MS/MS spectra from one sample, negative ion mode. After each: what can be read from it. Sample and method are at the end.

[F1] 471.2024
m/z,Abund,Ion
72.0455,17,
129.0670,4,
130.0874,55,
131.0910,16,
138.0558,4,
185.1656,5,
195.0663,3,
202.0788,38,
203.0817,8,
229.1554,9,
230.1584,4,
242.1874,25,
243.1907,15,
298.2136,4,
299.2154,3,
329.1909,4,C24H25O- loss of C2H6O7
342.2032,28,
343.2066,31,
397.1989,7,
425.1969,100,C25H29O6- loss of CH2O2
426.2007,5,
453.3147,4,
Interpretation: Tentative composition C26H31O8-. This scan alone may not settle the call. Confidence 0.81.

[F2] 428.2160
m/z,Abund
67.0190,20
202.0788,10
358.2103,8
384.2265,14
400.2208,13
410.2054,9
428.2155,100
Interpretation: The ion is C25H31O6-. What was isolated is the M+1 isotope of that ion.

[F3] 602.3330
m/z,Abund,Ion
202.0788,7,
281.1620,8,C13H21N4O3-
299.1725,15,C13H23N4O4-
441.3081,7,C22H41N4O5- loss of C6H8ClNO2
566.3559,100,C28H48N5O7- loss of HCl
602.3326,98,precursor
Interpretation: Tentative composition C28H49ClN5O7-. This scan alone may not settle the call. Confidence 0.72.
Structure candidates for C28H49N5O7 [M+Cl]-, most likely first: Isariin C, CCCCCCC1CC(=O)NCC(=O)NC(C(C)C)C(=O)NC(CC(C)C)C(=O)NC(C)C(=O)NC(C)C(=O)O1, p=0.11; other, p=0.89

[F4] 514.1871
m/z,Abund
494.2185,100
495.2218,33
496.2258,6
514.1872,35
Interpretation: The ion is C30H28NO7-. This scan alone may not settle the call. Some main peaks are unassigned, so the spectrum may be mixed.

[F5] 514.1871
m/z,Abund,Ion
175.0276,8,
202.0788,5,
334.1087,5,C20H16NO4- loss of C10H12O3
351.1112,49,C20H17NO5-•
366.1349,100,C21H20NO5- loss of C9H8O2
455.1733,5,
470.1976,31,C29H28NO5- loss of CO2
514.1875,71,precursor
Interpretation: Ion C30H28NO7-, likely [M-H]- of C30H29NO7; structure open. Confidence 0.89.

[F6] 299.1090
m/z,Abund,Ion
96.9601,100,HO4S-
202.0788,11,
263.1323,93,C12H23O4S- loss of HCl
299.1088,42,precursor
Interpretation: Tentative composition C12H24ClO4S-. Confidence 0.58.

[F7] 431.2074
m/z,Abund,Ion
59.0139,6,C2H3O2-
87.0088,25,C3H3O3-
202.0788,14,
399.2186,5,
431.2061,100,precursor
Interpretation: Tentative composition C24H31O7-. Confidence 0.58.

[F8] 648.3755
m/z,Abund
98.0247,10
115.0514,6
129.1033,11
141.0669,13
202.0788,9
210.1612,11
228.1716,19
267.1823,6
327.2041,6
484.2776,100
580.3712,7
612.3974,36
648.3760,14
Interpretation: Low-mass fragments fit 141.0669 C6H9N2O2-, 129.1033 C6H13N2O-, 115.0514 C4H7N2O2-, 98.0247 C4H4NO2-.

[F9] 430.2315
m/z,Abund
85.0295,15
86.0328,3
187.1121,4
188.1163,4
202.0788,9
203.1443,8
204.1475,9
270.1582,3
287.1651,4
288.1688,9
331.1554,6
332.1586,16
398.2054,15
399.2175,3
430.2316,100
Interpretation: The ion is C25H33O6-. What was isolated is the M+1 isotope of that ion.

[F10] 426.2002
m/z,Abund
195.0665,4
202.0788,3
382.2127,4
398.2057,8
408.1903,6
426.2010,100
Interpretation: The ion is C25H29O6-. What was isolated is the M+1 isotope of that ion.

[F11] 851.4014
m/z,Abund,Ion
195.0662,4,
363.1964,3,
397.2015,8,C24H29O5-
425.1968,100,C25H29O6-
426.1999,7,
851.3995,7,precursor
Interpretation: Tentative composition C50H59O12-. Confidence 0.86.

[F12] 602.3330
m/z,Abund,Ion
88.0404,22,C3H6NO2-
126.0673,8,C5H8N3O-
165.1033,8,C9H13N2O-
182.1299,16,C9H16N3O-
200.1405,9,C9H18N3O2-
202.0788,15,
239.1510,7,C11H19N4O2-
299.1722,13,C13H23N4O4-
566.3558,100,C28H48N5O7- loss of HCl
602.3322,9,precursor
Interpretation: Ion C28H49ClN5O7-, likely [M+Cl]- of C28H49N5O7; structure open. Confidence 0.71.
Structure candidates for C28H49N5O7 [M+Cl]-, most likely first: Isariin C, CCCCCCC1CC(=O)NCC(=O)NC(C(C)C)C(=O)NC(CC(C)C)C(=O)NC(C)C(=O)NC(C)C(=O)O1, p=0.17; CCCCC(C)C1CC(=O)NCC(=O)NC(C(C)C)C(=O)NC(CC(C)C)C(=O)NC(C)C(=O)NC(C)C(=O)O1 (in silico), p=0.03; other, p=0.80

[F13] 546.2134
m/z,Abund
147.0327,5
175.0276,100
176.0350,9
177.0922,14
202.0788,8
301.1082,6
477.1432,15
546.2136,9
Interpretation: Candidate ion formulas, none certain: C31H32NO8- (100% of fragment height). Top candidate: [M-H]- of C31H33NO8. Assuming C31H32NO8-: fragments: 301.1082 C17H17O5-, 177.0922 C11H13O2-, 176.0350 C9H6NO3-.

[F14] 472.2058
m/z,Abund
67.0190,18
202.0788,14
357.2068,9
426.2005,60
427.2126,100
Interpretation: Tentative composition C26H31O8-. What was isolated is the M+1 isotope of that ion. Confidence 0.81.

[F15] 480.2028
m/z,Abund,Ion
366.1347,15,C21H20NO5- loss of C6H10O2
421.1898,31,C25H27NO5-•
436.2135,69,C26H30NO5- loss of CO2
480.2033,100,precursor
Interpretation: Ion C27H30NO7-, likely [M-H]- of C27H31NO7; structure open. Confidence 0.86.

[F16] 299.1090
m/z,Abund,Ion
96.9603,100,HO4S-
202.0788,13,
263.1326,87,C12H23O4S- loss of HCl
299.1090,56,precursor
Interpretation: Tentative composition C12H24ClO4S-. Confidence 0.58.

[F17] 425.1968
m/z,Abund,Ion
202.0788,17,
259.1337,13,C16H19O3- loss of C9H10O3
397.2016,21,C24H29O5- loss of CO
425.1968,100,precursor
Interpretation: Ion C25H29O6-, likely [M-H]- of C25H30O6; structure open. Confidence 0.79.
Structure candidates for C25H30O6 [M-H]-, most likely first: CCCCCCCCc1cc2c(cc1CC)OC(c1cc(O)c(O)c(O)c1)C(=O)C2=O, p=0.07; 7-decyl-2-(2,4,5-trihydroxyphenyl)chromene-3,4-dione, CCCCCCCCCCc1ccc2c(c1)OC(c1cc(O)c(O)cc1O)C(=O)C2=O, p=0.04; 7-decyl-2-(2,3,4-trihydroxyphenyl)chromene-3,4-dione, CCCCCCCCCCc1ccc2c(c1)OC(c1ccc(O)c(O)c1O)C(=O)C2=O, p=0.04; other, p=0.85

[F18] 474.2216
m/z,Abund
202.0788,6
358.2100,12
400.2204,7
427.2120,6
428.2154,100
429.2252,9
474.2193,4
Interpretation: The ion is C26H33O8-. What was isolated is the M+1 isotope of that ion.

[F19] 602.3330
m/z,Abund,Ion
88.0405,16,C3H6NO2-
182.1302,13,C9H16N3O-
202.0788,10,
299.1725,11,C13H23N4O4-
566.3563,100,C28H48N5O7- loss of HCl
602.3335,10,precursor
Interpretation: Tentative composition C28H49ClN5O7-. Confidence 0.54.
Structure candidates for C28H49N5O7 [M+Cl]-, most likely first: Isariin C, CCCCCCC1CC(=O)NCC(=O)NC(C(C)C)C(=O)NC(CC(C)C)C(=O)NC(C)C(=O)NC(C)C(=O)O1, p=0.22; other, p=0.78

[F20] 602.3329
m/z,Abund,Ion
202.0788,10,
299.1725,15,C13H23N4O4-
566.3561,100,C28H48N5O7- loss of HCl
602.3329,88,precursor
Interpretation: Tentative composition C28H49ClN5O7-. This scan alone may not settle the call. Confidence 0.72.
Structure candidates for C28H49N5O7 [M+Cl]-, most likely first: Isariin C, CCCCCCC1CC(=O)NCC(=O)NC(C(C)C)C(=O)NC(CC(C)C)C(=O)NC(C)C(=O)NC(C)C(=O)O1, p=0.11; other, p=0.89

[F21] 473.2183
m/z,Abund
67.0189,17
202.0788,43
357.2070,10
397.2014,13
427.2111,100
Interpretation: The ion is C26H33O8-.

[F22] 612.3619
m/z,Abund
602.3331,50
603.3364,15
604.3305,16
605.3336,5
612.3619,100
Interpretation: The ion is C29H50N5O9-. This scan alone may not settle the call.
